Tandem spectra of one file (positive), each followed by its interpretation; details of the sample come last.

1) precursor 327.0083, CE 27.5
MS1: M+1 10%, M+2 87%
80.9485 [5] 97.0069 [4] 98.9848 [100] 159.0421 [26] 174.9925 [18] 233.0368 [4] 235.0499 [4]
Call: Ion formula probably C9H19Cl3O4P+. Retention 4.7 min.

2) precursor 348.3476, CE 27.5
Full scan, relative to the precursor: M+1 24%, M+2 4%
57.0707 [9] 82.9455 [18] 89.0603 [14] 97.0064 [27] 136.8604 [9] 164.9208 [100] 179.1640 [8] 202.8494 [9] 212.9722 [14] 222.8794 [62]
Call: Small ions: 89.0603 C4H9O2+, 57.0707 C4H9+. Retention 4.7 min.

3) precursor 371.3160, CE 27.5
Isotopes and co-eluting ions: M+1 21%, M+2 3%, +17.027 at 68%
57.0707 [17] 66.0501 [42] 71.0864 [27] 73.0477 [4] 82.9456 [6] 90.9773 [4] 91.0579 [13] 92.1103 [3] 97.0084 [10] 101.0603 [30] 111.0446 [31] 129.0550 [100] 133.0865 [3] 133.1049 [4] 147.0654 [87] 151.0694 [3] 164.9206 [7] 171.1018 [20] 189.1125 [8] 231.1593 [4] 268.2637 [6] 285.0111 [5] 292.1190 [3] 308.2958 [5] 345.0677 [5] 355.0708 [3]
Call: Tentatively Di(2-ethylhexyl) adipate, CCCCC(CC)COC(=O)CCCCC(=O)OCC(CC)CCCC (C22H42O4, [M+H]+). Likely class: Fatty Acyls. Confidence 0.66. Retention 4.7 min.
Structure candidates for C22H42O4 [M+H]+, most likely first: 0.66 Di(2-ethylhexyl) adipate, CCCCC(CC)COC(=O)CCCCC(=O)OCC(CC)CCCC | 0.08 Dioctyl adipate, CCCCCCCCOC(=O)CCCCC(=O)OCCCCCCCC | 0.26 something else
Peaks: 57.0707 C4H9+ | 71.0864 C5H11+ | 101.0603 C5H9O2+ | 111.0446 C6H7O2+ | 129.0550 C6H9O3+ | 147.0654 C6H11O4+ | 171.1018 C9H15O3+ | 189.1125 C9H17O4+ (C13H26 lost) | 231.1593 C12H23O4+ (C10H20 lost)

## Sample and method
Source: Homo sapiens
Acquired on: Thermo Q Exactive Orbitrap
Study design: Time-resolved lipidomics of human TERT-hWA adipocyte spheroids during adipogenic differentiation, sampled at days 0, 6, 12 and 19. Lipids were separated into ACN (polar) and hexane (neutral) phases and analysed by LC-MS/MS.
Extract: hexane phase
Material: Adipocyte spheroids
Treatment: adipogenic differentiation cocktail
Method: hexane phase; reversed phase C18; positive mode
Time: day 12
Strain: TERT-hWA
Project: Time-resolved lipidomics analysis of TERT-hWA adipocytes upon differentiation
